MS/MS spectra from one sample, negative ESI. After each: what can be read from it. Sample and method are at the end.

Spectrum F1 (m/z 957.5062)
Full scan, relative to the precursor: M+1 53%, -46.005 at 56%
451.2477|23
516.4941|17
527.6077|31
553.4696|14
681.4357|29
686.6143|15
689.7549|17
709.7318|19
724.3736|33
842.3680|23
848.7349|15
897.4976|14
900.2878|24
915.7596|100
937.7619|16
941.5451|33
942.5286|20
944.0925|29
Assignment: Assigned ions: 681.4357 C41H61O8-, 451.2477 C28H35O5-. Tentative composition C48H77O19-. Much of the strong signal is not assigned to this ion. Eluted at 67.4 min. Energy setting: 35.

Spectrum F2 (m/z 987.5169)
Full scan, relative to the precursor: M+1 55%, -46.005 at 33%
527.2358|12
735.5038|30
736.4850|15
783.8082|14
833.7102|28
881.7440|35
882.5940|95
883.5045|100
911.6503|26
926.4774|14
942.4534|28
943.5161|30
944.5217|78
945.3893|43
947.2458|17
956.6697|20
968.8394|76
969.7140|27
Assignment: Assigned ions: 883.5045 C46H75O16-, 735.5038 C42H71O10-. Tentative composition C49H79O20-. Much of the strong signal is not assigned to this ion. Eluted at 69.5 min. Energy setting: 35.

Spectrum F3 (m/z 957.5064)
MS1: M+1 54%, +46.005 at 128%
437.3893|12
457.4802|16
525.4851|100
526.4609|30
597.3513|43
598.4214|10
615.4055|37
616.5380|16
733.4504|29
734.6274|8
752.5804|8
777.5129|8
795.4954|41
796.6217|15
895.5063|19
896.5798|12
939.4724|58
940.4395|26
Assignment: Tentative composition C48H77O19-. This ion alone may not settle the call. Much of the strong signal is not assigned to this ion. Eluted at 64.5 min. Energy setting: 35.

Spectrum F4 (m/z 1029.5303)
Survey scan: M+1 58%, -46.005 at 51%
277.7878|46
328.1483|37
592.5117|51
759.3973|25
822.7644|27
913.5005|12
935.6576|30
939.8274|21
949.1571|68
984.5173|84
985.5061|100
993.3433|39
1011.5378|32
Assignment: Tentative composition C49H69N14O11-. This scan alone may not settle the call. Eluted at 68.4 min. Energy setting: 35.

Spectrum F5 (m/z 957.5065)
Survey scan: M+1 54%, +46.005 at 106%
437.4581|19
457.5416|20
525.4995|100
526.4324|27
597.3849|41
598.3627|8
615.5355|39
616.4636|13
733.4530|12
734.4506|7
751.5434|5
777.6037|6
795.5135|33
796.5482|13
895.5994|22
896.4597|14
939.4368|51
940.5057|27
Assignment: Tentative composition C48H77O19-. Much of the strong signal is not assigned to this ion. Eluted at 64.0 min. Energy setting: 35.

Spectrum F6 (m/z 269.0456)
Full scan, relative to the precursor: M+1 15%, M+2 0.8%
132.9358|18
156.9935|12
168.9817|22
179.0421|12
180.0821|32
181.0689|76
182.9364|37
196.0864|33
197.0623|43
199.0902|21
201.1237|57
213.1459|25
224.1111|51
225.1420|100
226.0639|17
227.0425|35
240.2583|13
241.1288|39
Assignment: Tentative composition C15H9O5-. Much of the strong signal is not assigned to this ion. Eluted at 63.1 min. Energy setting: 35.

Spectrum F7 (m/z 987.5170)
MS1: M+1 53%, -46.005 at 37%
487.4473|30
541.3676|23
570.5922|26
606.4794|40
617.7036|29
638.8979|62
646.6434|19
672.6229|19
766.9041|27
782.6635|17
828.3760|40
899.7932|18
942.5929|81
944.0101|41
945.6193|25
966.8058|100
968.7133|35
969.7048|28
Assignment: Tentative composition C49H79O20-. Much of the strong signal is not assigned to this ion. Eluted at 65.0 min. Energy setting: 35.

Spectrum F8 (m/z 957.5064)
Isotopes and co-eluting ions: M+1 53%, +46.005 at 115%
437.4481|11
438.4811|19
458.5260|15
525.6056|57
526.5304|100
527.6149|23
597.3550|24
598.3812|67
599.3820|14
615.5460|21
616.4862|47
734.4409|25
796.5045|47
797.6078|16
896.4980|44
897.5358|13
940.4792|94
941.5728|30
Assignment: Tentative composition C48H77O19-. This ion alone may not settle the call. Eluted at 64.5 min. Energy setting: 35.

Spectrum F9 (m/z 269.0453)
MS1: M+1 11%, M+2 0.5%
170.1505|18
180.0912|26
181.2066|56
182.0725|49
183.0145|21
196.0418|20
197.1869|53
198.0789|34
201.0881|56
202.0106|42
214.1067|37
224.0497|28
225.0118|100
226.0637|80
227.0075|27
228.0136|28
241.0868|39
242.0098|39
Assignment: Tentative composition C15H9O5-. This scan alone may not settle the call. Much of the strong signal is not assigned to this ion. Eluted at 62.7 min. Energy setting: 35.

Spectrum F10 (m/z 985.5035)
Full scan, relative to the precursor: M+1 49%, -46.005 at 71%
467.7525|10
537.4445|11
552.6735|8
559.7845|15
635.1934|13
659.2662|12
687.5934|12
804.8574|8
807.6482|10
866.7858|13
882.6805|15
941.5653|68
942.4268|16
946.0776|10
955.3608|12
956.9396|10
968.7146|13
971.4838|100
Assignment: Tentative composition C49H77O20-. This ion alone may not settle the call. Much of the strong signal is not assigned to this ion. Eluted at 64.5 min. Energy setting: 35.

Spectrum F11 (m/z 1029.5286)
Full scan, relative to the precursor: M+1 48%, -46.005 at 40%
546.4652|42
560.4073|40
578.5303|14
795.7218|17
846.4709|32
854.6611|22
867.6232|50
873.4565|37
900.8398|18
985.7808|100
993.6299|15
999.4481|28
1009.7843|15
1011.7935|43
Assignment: Tentative composition C49H69N14O11-. This scan alone may not settle the call. Much of the strong signal is not assigned to this ion. Eluted at 68.3 min. Energy setting: 35.

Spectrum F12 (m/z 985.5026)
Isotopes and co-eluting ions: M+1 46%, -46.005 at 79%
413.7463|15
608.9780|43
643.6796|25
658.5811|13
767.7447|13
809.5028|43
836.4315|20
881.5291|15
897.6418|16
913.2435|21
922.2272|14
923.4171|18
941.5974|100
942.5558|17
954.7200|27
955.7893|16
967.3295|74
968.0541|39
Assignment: Tentative composition C49H77O20-. This ion alone may not settle the call. Much of the strong signal is not assigned to this ion. Eluted at 64.5 min. Energy setting: 35.

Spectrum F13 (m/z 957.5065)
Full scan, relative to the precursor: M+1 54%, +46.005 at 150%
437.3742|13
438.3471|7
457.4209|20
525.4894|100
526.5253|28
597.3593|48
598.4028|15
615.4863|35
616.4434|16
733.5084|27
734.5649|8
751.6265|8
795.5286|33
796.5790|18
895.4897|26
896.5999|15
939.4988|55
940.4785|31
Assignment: Losses from the precursor: H2O to 939.4988. Tentative composition C48H77O19-. This ion alone may not settle the call. Eluted at 64.4 min. Energy setting: 35.

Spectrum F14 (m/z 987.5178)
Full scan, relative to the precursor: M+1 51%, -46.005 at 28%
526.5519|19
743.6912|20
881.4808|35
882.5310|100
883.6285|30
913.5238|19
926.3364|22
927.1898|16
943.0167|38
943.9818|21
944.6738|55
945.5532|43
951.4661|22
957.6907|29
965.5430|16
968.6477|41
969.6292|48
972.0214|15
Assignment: Losses from the precursor: C2H2O3 to 913.5238. Tentative composition C49H79O20-. This scan alone may not settle the call. Much of the strong signal is not assigned to this ion. Eluted at 69.6 min. Energy setting: 35.

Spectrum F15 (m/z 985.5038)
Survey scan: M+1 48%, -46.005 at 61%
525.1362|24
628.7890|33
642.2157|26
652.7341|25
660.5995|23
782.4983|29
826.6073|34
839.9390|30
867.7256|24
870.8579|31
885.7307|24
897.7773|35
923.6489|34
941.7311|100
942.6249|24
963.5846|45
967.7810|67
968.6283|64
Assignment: Tentative composition C49H77O20-. This ion alone may not settle the call. Much of the strong signal is not assigned to this ion. Eluted at 64.6 min. Energy setting: 35.

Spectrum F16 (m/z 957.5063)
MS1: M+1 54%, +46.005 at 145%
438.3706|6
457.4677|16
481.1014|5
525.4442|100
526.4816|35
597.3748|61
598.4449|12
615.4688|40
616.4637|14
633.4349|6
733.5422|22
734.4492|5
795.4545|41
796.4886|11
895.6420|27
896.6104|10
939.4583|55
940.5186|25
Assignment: Losses from the precursor: C6H10O5 to 795.4545. Main product ions: 615.4688 C38H63O6-, 597.3748 C36H53O7-. Tentative composition C48H77O19-. Much of the strong signal is not assigned to this ion. Eluted at 64.4 min. Energy setting: 35.

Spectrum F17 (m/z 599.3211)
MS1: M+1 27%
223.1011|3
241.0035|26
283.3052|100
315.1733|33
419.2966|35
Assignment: Ion formula C27H52O12P-; adduct and structure open. This scan alone may not settle the call. Much of the strong signal is not assigned to this ion. Eluted at 69.0 min. Energy setting: 35.

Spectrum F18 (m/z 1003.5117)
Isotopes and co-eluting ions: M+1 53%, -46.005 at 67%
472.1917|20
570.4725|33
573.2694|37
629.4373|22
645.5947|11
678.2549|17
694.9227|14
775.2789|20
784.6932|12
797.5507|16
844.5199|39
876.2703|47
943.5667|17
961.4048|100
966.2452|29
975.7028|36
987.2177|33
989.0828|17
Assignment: Tentative composition C49H79O21-. This scan alone may not settle the call. Much of the strong signal is not assigned to this ion. Eluted at 64.4 min. Energy setting: 35.

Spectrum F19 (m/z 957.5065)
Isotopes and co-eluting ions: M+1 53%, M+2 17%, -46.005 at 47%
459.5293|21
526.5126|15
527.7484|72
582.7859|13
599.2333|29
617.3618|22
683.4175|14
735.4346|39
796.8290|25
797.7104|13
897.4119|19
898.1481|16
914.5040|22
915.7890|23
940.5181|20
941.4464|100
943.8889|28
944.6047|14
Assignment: Tentative composition C48H77O19-. Much of the strong signal is not assigned to this ion. Eluted at 68.3 min. Energy setting: 35.

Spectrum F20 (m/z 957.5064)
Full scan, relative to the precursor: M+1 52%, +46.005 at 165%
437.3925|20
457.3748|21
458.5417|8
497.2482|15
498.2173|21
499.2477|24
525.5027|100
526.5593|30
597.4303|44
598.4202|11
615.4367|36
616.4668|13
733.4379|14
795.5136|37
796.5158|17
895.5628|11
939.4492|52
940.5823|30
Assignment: Tentative composition C48H77O19-. Much of the strong signal is not assigned to this ion. Eluted at 64.9 min. Energy setting: 35.

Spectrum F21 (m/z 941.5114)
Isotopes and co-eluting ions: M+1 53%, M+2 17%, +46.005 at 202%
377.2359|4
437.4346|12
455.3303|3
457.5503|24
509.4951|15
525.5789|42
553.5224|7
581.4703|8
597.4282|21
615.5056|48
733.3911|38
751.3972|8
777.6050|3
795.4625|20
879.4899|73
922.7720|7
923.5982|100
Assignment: Assigned ions: 795.4625 C46H67O11-, 733.3911 C32H61O18-, 509.4951 C33H65O3-, 437.4346 C29H57O2-. Tentative composition C48H77O18-. Eluted at 67.1 min. Energy setting: 35.

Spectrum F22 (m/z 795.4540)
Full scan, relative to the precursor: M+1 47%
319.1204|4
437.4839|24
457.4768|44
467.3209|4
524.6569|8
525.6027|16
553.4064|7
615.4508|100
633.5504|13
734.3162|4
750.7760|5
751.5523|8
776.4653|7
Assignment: Fragment formulas: 615.4508 C34H63O9-, 457.4768 C33H61-, 319.1204 C17H19O6-. Tentative composition C42H67O14-. Eluted at 69.6 min. Energy setting: 35.

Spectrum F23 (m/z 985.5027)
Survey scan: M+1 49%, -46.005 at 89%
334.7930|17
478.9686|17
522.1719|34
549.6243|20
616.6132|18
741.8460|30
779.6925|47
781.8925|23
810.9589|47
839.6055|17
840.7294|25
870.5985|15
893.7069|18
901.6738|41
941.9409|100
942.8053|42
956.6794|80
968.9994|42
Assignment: Tentative composition C49H77O20-. This ion alone may not settle the call. Much of the strong signal is not assigned to this ion. Eluted at 64.5 min. Energy setting: 35.

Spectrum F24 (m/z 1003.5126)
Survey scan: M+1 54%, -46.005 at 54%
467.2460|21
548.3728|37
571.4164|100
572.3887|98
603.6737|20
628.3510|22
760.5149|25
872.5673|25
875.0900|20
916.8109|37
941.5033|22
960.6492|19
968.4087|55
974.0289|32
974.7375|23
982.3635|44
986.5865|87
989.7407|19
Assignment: Tentative composition C49H79O21-. This scan alone may not settle the call. Much of the strong signal is not assigned to this ion. Eluted at 64.6 min. Energy setting: 35.

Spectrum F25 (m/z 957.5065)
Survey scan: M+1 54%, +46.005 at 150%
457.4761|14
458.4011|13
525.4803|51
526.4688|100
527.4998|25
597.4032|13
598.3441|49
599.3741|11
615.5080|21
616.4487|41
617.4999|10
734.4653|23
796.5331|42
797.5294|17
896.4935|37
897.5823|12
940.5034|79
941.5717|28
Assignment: Tentative composition C48H77O19-. This ion alone may not settle the call. Eluted at 64.4 min. Energy setting: 35.

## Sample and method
Listed for the study as a whole: food metagenome, blank sample
Mass spectrometer: LTQ-FT (Thermo Fisher Scientific)
Sample: organism: food metagenome; food: Natto
Data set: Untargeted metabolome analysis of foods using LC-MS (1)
